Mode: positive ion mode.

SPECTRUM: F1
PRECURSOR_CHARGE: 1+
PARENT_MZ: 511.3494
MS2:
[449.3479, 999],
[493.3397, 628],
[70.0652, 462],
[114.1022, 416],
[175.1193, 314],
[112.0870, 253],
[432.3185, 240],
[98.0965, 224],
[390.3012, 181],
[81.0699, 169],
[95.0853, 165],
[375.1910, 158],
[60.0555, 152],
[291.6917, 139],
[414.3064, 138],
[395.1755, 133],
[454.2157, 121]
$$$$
Neutral losses: H2O to 493.3397. Tentative formulas, best first: C26H47N4O6+ (79% of fragment height). The first would be C26H46N4O6 as [M+H]+. Assuming C26H47N4O6+: main product ions: 493.3397 C26H45N4O5+, 449.3479 C25H45N4O3+, 390.3012 C24H40NO3+, 175.1193 C6H15N4O2+, 114.1022 C5H12N3+, 112.0870 C5H10N3+, 98.0965 C6H12N+, 95.0853 C7H11+, 81.0699 C6H9+, 70.0652 C4H8N+. tR 10.3 min. CE 32.

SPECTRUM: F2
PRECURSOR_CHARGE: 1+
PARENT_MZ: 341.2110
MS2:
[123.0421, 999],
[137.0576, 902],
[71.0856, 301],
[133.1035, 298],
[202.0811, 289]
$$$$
Composition C22H29O3+; not identified further. Another ion of the same compound would help confirm this. Much of the strong signal is not assigned to this ion. tR 10.6 min. CE 32.

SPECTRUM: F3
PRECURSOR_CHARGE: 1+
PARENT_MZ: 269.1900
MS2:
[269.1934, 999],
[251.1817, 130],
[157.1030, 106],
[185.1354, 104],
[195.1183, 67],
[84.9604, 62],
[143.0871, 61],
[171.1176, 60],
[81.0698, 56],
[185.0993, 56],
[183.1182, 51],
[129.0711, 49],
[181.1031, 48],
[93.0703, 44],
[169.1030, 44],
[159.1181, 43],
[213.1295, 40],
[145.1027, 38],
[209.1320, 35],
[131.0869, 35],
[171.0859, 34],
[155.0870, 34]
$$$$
Fragments with one fitting formula: 93.0703 C7H9+, 81.0698 C6H9+. tR 10.4 min. CE 32.

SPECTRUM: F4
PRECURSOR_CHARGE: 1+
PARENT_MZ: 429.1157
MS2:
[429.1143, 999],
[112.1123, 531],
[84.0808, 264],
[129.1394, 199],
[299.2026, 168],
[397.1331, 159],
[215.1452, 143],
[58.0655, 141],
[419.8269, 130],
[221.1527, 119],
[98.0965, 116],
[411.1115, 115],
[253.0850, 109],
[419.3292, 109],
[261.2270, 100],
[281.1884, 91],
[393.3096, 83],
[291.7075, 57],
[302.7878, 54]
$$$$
Fragments with one fitting formula: 112.1123 C7H14N+, 98.0965 C6H12N+, 84.0808 C5H10N+, 58.0655 C3H8N+. Commonly read as 84.0808 (lysine or pipecolate immonium), though other structures fit. tR 10.4 min. CE 32.

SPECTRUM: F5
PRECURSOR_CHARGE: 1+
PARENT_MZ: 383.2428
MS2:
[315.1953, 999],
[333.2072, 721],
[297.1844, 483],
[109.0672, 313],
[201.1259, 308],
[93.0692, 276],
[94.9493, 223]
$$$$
Tentative composition C21H35O6+. tR 10.4 min. CE 32.
Assigned peaks: m/z 93.0692 C7H9+ | m/z 297.1844 C20H25O2+ loss of CH10O4 | m/z 315.1953 C20H27O3+ loss of CH8O3 | m/z 333.2072 C20H29O4+ loss of CH6O2

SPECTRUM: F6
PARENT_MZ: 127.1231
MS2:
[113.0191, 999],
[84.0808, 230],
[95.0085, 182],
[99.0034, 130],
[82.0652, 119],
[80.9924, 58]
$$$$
Fragments with one fitting formula: 84.0808 C5H10N+, 82.0652 C5H8N+. Commonly read as 84.0808 (lysine or pipecolate immonium), though other structures fit. The spectrum may be mixed. tR 10.3 min. CE 32.

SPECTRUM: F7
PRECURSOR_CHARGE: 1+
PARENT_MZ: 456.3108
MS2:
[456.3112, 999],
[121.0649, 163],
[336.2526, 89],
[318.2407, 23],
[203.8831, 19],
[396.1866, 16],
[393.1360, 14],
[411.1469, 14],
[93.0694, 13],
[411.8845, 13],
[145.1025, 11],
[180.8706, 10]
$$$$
Tentative formulas, best first: C28H42NO4+ (39% of fragment height). The first would be C28H41NO4 as [M+H]+. Assuming C28H42NO4+: main product ions: 336.2526 C20H34NO3+, 121.0649 C8H9O+, 93.0694 C7H9+. tR 10.4 min. CE 32.

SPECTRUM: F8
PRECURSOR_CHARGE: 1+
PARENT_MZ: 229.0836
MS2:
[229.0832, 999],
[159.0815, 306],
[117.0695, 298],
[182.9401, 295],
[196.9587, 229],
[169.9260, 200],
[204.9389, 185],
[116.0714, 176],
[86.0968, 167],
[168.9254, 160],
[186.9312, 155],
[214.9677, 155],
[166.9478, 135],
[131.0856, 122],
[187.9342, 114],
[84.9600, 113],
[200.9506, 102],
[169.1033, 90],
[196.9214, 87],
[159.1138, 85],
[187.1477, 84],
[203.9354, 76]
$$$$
Fragments with one fitting formula: 131.0856 C10H11+, 117.0695 C9H9+, 86.0968 C5H12N+. Commonly read as 86.0968 (leucine or isoleucine immonium), though other structures fit. tR 10.6 min. CE 32.

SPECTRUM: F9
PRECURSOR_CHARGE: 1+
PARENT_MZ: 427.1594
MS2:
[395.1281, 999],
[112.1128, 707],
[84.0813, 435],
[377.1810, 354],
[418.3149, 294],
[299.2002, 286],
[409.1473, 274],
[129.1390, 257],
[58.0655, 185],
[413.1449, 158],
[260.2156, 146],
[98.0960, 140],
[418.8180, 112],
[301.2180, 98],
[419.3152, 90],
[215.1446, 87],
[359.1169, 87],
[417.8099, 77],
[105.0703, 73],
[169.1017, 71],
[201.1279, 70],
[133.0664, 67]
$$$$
Fragments with one fitting formula: 169.1017 C13H13+, 129.1390 C7H17N2+, 105.0703 C8H9+, 98.0960 C6H12N+, 84.0813 C5H10N+, 58.0655 C3H8N+. Commonly read as 84.0813 (lysine or pipecolate immonium), though other structures fit. The spectrum may be mixed. tR 10.4 min. CE 32.

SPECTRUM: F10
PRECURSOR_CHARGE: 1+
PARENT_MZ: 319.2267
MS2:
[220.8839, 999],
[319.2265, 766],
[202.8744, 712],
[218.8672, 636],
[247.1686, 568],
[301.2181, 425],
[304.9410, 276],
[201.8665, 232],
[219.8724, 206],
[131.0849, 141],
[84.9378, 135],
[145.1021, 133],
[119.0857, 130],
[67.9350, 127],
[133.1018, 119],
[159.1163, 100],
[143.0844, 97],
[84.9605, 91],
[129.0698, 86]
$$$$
Composition C20H31O3+; not identified further. This scan alone may not settle the call. Much of the strong signal is not assigned to this ion. tR 10.4 min. CE 32.

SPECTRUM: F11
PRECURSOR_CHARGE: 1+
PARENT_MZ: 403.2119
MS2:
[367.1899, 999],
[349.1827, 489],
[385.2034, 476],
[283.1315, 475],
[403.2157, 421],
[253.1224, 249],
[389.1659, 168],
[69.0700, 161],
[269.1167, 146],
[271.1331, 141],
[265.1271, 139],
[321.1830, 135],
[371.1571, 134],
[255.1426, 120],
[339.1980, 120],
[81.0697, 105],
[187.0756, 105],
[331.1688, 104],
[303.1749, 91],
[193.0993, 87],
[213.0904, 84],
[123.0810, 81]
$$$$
Tentative composition C23H31O6+. Another ion of the same compound would help confirm this. tR 10.6 min. CE 32.

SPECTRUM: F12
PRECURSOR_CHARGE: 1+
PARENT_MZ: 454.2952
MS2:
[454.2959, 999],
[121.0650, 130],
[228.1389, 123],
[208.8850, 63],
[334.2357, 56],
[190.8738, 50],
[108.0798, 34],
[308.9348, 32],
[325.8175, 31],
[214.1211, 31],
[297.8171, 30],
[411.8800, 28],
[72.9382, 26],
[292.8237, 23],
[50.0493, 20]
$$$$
Tentative composition C28H40NO4+. tR 10.4 min. CE 32.

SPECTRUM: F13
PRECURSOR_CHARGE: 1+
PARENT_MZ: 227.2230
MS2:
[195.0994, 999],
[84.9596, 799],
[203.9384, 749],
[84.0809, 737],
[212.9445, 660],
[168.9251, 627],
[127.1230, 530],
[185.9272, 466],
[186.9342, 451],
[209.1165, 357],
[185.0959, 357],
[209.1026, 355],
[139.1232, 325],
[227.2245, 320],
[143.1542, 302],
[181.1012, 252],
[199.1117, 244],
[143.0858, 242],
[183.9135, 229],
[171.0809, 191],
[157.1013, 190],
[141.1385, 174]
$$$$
Tentative composition C12H27N4+. The call may need more than this one scan. Much of the strong signal is not assigned to this ion. The spectrum may be mixed. tR 10.4 min. CE 32.

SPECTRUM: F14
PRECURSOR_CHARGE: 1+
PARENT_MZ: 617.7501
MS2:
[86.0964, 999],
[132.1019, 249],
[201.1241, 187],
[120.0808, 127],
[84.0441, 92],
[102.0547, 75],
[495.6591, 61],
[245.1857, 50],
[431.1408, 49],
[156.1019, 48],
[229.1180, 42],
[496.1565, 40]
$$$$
Fragments with one fitting formula: 132.1019 C6H14NO2+, 120.0808 C8H10N+, 102.0547 C4H8NO2+, 86.0964 C5H12N+, 84.0441 C4H6NO+. Commonly read as 86.0964 (leucine or isoleucine immonium), though other structures fit. tR 10.5 min. CE 32.

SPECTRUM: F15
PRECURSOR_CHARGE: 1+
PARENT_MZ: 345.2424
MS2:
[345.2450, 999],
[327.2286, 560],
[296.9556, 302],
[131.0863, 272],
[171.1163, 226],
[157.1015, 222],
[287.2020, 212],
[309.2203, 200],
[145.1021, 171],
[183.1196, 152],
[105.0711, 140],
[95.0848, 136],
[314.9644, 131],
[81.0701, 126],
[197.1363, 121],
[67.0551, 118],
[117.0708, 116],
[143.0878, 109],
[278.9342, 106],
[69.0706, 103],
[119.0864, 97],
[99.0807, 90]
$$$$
Fragments with one fitting formula: 157.1015 C12H13+, 99.0807 C6H11O+, 81.0701 C6H9+. tR 10.5 min. CE 32.

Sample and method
Species: Homo sapiens
Acquired on: Thermo Q Exactive HF-X Orbitrap
Preparation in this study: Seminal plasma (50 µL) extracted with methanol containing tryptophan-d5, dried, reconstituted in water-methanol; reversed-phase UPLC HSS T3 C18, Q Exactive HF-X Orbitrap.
Material: seminal plasma
Birth outcome: Not-live birth
Clinical group: low semen quality
This injection: seminal quality: LSQ
Title: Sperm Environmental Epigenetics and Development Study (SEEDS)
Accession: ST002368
